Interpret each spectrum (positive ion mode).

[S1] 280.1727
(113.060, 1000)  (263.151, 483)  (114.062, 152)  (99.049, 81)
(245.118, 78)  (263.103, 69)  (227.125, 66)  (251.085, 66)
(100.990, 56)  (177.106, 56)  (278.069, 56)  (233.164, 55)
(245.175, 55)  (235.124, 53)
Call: Tentative composition C12H26NO6+. This scan alone may not settle the call. Elutes at 3.0 min.
Annotated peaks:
  m/z 113.060 C6H9O2+ loss of C6H17NO4
  m/z 263.151 C12H23O6+ loss of NH3

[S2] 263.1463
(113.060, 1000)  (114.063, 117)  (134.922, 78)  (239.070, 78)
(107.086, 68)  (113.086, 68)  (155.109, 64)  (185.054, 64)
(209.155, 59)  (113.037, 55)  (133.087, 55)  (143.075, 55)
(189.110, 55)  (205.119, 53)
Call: Likely formula C12H22O6 ([M+H]+, ion C12H23O6+). This scan alone may not settle the call. Elutes at 3.1 min.
Structure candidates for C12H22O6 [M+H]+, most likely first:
  C=C(C)C(=O)OCCOCCOCCOCCO 0.14
  CC(=O)CCCC(=O)OCCOCCOCCO (in silico) 0.04
  CC=CC(=O)OCCOCCOCCOCCO 0.03
  O=C(OCCOCCOCCOCCO)C1CC1 (in silico) 0.03
  other 0.76
Annotated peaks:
  m/z 107.086 C8H11+ loss of C4H12O6
  m/z 113.037 C9H5+ loss of C3H18O6
  m/z 113.060 C6H9O2+ loss of C6H14O4
  m/z 133.087 C6H13O3+ loss of C6H10O3

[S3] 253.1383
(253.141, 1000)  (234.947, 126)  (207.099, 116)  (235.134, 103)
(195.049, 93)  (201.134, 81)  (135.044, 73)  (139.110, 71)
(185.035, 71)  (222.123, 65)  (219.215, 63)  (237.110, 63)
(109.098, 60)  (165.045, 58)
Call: Tentative composition C12H22NaO4+. This scan alone may not settle the call. Elutes at 3.1 min.

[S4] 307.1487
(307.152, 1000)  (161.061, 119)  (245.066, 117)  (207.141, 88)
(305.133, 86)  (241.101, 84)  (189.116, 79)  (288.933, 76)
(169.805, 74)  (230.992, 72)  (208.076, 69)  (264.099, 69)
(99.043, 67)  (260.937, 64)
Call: Tentative composition C15H24NaO5+. This ion alone may not settle the call. Elutes at 3.1 min.

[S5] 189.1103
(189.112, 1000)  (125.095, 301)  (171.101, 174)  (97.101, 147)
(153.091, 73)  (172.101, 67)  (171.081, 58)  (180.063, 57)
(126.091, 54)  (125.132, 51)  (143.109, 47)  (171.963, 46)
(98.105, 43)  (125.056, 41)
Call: Tentative composition C9H17O4+. Elutes at 3.1 min.
Structure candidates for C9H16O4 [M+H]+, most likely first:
  Azelaic acid, O=C(O)CCCCCCCC(=O)O 0.26
  other 0.74
Annotated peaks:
  m/z 97.101 C7H13+ loss of C2H4O4
  m/z 125.095 C8H13O+ loss of CH2O2 + H2O
  m/z 153.091 C9H13O2+ loss of 2 H2O
  m/z 171.101 C9H15O3+ loss of H2O
  m/z 189.112 C9H17O4+ (precursor)

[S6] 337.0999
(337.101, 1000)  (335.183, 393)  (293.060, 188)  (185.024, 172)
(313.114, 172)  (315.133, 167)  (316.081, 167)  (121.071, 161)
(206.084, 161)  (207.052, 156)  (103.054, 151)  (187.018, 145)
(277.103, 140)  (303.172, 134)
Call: Tentative composition C18H18NaO5+. This ion alone may not settle the call. Some main peaks are unassigned, so the spectrum may be mixed. Elutes at 3.2 min.

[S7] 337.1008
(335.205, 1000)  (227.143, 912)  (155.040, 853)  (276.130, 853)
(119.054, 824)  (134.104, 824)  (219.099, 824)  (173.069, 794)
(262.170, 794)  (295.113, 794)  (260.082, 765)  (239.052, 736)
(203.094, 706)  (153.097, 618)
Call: Tentative composition C18H18NaO5+. This ion alone may not settle the call. Some main peaks are unassigned, so the spectrum may be mixed. Elutes at 3.2 min.

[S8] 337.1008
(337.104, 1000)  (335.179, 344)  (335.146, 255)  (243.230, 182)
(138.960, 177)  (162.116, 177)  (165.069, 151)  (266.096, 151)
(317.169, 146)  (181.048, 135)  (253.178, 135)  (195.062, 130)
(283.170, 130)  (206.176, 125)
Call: Tentative composition C18H18NaO5+. This ion alone may not settle the call. Elutes at 3.2 min.

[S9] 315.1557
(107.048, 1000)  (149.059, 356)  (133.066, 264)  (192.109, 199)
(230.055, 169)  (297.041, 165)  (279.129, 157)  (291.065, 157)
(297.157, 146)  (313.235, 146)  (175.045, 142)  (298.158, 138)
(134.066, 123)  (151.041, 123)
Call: [M+H]+ of C19H22O4; a weak lead is Platyphyllonol, O=C(CCc1ccc(O)cc1)CC(O)CCc1ccc(O)cc1 or something close to it. This scan alone may not settle the call. Elutes at 3.2 min.
Structure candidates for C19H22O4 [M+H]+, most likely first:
  Platyphyllonol, O=C(CCc1ccc(O)cc1)CC(O)CCc1ccc(O)cc1 0.45
  other 0.55
Annotated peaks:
  m/z 107.048 C7H7O+
  m/z 133.066 C9H9O+ loss of C10H14O3
  m/z 149.059 C9H9O2+ loss of C10H14O2

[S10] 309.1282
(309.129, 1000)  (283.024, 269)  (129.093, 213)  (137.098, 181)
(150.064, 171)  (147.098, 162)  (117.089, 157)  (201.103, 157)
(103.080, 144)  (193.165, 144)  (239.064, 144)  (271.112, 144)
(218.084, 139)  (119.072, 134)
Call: Low-mass fragments fit 137.098 C9H13O+, 129.093 C7H13O2+. Elutes at 3.3 min.

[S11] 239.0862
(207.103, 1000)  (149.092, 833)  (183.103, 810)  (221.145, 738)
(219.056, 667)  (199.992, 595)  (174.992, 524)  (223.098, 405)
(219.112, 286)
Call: Tentative composition C10H16NaO5+. This ion alone may not settle the call. Elutes at 3.4 min.

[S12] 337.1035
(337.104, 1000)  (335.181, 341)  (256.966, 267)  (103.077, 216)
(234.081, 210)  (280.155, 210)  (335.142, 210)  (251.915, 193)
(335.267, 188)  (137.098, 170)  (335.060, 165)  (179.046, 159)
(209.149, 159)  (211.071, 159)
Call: Low-mass fragments fit 137.098 C9H13O+. Elutes at 3.4 min.

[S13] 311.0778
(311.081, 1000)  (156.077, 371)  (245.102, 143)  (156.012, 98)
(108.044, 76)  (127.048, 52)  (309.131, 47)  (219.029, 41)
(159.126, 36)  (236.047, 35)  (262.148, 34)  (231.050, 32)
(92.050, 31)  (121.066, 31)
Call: Likely Sulfadimethoxine, COc1cc(NS(=O)(=O)c2ccc(N)cc2)nc(OC)n1 (C12H14N4O4S, [M+H]+). Class: Benzene and substituted derivatives. Elutes at 3.4 min.
Structure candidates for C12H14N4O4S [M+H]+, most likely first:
  Sulfadimethoxine, COc1cc(NS(=O)(=O)c2ccc(N)cc2)nc(OC)n1 0.78
  sulphamoprine, COc1cc(OC)nc(NS(=O)(=O)c2ccc(N)cc2)n1 0.08
  Sulfadoxine, COc1ncnc(NS(=O)(=O)c2ccc(N)cc2)c1OC 0.08
  other 0.06
Annotated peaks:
  m/z 92.050 C6H6N+
  m/z 108.044 C6H6NO+
  m/z 121.066 C8H9O+ loss of C4H6N4O3S
  m/z 156.012 C6H6NO2S+ loss of C6H9N3O2
  m/z 156.077 C6H10N3O2+ loss of C6H5NO2S
  m/z 231.050 C10H7N4O3+ loss of C2H8OS
  m/z 236.047 C10H10N3O2S+ loss of C2H5NO2
  m/z 245.102 C12H13N4O2+ loss of H2O2S
  m/z 311.081 C12H15N4O4S+ (precursor)

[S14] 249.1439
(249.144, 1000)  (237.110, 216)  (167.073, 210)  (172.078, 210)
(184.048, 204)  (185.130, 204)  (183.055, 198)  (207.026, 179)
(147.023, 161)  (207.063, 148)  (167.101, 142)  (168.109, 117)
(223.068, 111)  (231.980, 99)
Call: Tentative composition C13H22NaO3+. This ion alone may not settle the call. Some main peaks are unassigned, so the spectrum may be mixed. Elutes at 3.5 min.

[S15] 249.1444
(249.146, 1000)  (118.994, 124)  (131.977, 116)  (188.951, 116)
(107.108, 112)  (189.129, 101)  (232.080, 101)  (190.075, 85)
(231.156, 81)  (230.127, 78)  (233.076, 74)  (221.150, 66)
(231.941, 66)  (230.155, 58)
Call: Tentative composition C13H22NaO3+. This ion alone may not settle the call. Elutes at 3.5 min.

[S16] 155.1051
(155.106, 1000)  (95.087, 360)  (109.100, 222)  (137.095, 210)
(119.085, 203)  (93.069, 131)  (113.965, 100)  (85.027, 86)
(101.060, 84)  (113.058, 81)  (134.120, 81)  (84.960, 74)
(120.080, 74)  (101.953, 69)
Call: Neutral losses: H2O to 137.095, 2 H2O to 119.085, C3H6 to 113.058, CH2O2 to 109.100. Formula candidates: C9H15O2+ 0.86. If C9H15O2+: assigned ions: 137.095 C9H13O+, 119.085 C9H11+, 113.058 C6H9O2+, 109.100 C8H13+, 101.060 C5H9O2+, 95.087 C7H11+, 93.069 C7H9+, 85.027 C4H5O2+. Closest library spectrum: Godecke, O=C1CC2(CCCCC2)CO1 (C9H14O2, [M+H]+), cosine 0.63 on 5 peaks; too weak to name it. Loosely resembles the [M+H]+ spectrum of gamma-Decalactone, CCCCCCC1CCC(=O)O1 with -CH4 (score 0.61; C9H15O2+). Elutes at 3.6 min.

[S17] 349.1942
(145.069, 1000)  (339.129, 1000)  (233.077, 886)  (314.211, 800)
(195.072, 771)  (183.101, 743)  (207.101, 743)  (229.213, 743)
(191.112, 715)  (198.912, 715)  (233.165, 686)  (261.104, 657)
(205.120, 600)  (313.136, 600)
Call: Tentative composition C18H30NaO5+. This ion alone may not settle the call. Elutes at 3.6 min.

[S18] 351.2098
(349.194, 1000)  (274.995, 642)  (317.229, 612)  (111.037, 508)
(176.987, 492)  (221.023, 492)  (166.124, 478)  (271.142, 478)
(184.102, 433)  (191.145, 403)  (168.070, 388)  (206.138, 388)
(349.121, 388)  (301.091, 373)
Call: Tentative composition C18H32NaO5+. This ion alone may not settle the call. Elutes at 3.7 min.

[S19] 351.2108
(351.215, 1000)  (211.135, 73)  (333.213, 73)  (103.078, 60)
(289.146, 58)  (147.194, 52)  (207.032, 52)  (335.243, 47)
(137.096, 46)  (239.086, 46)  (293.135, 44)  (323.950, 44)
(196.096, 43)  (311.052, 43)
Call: Tentative composition C18H32NaO5+. This ion alone may not settle the call. Elutes at 3.8 min.

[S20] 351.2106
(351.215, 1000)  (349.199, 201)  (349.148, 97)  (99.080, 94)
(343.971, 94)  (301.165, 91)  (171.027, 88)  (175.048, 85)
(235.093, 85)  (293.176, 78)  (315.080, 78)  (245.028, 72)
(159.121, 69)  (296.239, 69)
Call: Tentative composition C18H32NaO5+. This ion alone may not settle the call. Elutes at 3.9 min.

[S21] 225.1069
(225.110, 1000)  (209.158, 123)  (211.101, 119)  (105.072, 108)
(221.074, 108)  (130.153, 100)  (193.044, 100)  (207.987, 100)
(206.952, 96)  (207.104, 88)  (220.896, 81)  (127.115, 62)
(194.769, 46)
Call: Ion formula C10H18NaO4+; adduct and structure open. This ion alone may not settle the call. Elutes at 3.9 min.

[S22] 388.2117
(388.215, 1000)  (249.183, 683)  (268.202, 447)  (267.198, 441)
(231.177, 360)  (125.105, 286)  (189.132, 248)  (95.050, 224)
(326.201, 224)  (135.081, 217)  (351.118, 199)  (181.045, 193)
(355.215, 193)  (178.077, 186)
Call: Likely formula C19H33NO5S ([M+H]+, ion C19H34NO5S+). This scan alone may not settle the call. Elutes at 3.9 min.
Annotated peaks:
  m/z 95.050 C6H7O+
  m/z 135.081 C9H11O+
  m/z 189.132 C10H21OS+ loss of C9H13NO4
  m/z 249.183 C16H25O2+ loss of C3H9NO3S
  m/z 267.198 C16H27O3+ loss of C3H7NO2S
  m/z 388.215 C19H34NO5S+ (precursor)

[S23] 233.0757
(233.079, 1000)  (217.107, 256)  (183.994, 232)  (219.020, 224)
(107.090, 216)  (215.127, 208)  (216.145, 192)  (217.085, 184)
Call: Tentative composition C11H14NaO4+. This ion alone may not settle the call. Elutes at 3.9 min.

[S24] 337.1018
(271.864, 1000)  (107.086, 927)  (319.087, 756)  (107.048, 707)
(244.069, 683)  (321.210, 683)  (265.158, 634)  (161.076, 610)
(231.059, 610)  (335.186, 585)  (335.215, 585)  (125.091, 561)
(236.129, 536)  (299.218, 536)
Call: Tentative composition C18H18NaO5+. This ion alone may not settle the call. Elutes at 4.1 min.

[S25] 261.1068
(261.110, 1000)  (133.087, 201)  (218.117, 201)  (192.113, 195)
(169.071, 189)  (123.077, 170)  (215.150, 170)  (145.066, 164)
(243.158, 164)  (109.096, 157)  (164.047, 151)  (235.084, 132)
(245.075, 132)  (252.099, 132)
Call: Tentative composition C13H18NaO4+. This ion alone may not settle the call. Elutes at 4.1 min.

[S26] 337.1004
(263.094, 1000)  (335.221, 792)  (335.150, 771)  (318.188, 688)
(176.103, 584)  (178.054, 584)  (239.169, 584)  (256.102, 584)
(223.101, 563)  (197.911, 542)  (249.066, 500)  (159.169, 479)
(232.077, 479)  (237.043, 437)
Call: Tentative composition C18H18NaO5+. This ion alone may not settle the call. Elutes at 4.1 min.

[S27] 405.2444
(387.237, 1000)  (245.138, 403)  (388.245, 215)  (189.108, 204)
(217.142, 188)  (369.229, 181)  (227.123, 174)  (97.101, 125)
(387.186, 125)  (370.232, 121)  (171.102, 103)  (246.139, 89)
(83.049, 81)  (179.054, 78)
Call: Tentative composition C20H37O8+. Elutes at 4.2 min.
Annotated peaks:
  m/z 83.049 C5H7O+
  m/z 97.101 C7H13+
  m/z 171.102 C9H15O3+
  m/z 179.054 C6H11O6+
  m/z 217.142 C11H21O4+ loss of C9H16O4
  m/z 245.138 C12H21O5+ loss of C8H16O3
  m/z 369.229 C20H33O6+ loss of 2 H2O
  m/z 387.237 C20H35O7+ loss of H2O

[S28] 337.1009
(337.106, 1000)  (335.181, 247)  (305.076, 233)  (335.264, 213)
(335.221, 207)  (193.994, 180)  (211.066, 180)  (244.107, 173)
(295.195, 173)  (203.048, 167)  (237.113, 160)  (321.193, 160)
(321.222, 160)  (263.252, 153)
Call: Tentative composition C18H18NaO5+. This ion alone may not settle the call. Elutes at 4.2 min.

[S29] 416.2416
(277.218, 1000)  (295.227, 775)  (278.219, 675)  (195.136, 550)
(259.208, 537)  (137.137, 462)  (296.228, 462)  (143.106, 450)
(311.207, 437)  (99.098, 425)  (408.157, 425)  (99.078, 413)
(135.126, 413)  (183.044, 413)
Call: Likely formula C21H37NO5S ([M+H]+, ion C21H38NO5S+). This scan alone may not settle the call. Elutes at 4.2 min.
Annotated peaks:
  m/z 143.106 C8H15O2+
  m/z 183.044 C12H7O2+
  m/z 195.136 C12H19O2+
  m/z 295.227 C18H31O3+ loss of C3H7NO2S
  m/z 311.207 C18H31O2S+ loss of C3H7NO3

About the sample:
Organism or sample type: Homo sapiens
Instrument: maXis
Study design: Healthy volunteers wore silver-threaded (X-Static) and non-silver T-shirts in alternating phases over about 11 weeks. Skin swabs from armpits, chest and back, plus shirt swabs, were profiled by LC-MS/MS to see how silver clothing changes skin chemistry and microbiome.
Clinical group: healthy
Time: Week 4
Method: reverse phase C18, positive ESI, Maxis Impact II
Material: skin swab, armpit
Title: Lululemon clothes study
